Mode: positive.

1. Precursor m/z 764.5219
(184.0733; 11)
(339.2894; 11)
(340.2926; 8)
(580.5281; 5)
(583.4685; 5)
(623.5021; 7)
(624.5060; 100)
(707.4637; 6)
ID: Composition C43H75NO8P+; not identified further. RT 7.0 min. Energy setting: 23.

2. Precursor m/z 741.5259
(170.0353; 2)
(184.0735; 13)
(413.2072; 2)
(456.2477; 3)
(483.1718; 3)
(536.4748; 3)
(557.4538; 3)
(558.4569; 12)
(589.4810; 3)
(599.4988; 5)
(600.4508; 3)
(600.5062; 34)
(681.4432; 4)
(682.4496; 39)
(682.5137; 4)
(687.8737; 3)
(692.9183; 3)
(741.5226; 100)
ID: Composition C41H75NO8P+; not identified further. The selected precursor is its M+1 isotope peak. The spectrum may be mixed. RT 7.0 min. Energy setting: 23.

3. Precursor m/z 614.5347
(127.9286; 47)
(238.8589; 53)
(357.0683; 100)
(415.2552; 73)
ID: Ion formula probably C36H72NO6+. A better scan would help confirm this. Some main peaks are unassigned, so the spectrum may be mixed. RT 7.0 min. Energy setting: 23.

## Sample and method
Source: Homo sapiens
Mass spectrometer: Thermo Orbitrap Exploris 240
Study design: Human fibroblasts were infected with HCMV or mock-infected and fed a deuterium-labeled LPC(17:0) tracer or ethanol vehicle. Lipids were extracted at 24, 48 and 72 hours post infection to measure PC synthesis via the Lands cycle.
Sample metadata: treatment: HCMV infection (TB40/E-GFP); strain: HFF-hTERT fibroblasts; material: cultured fibroblast cells; time: 48 hours post infection
Data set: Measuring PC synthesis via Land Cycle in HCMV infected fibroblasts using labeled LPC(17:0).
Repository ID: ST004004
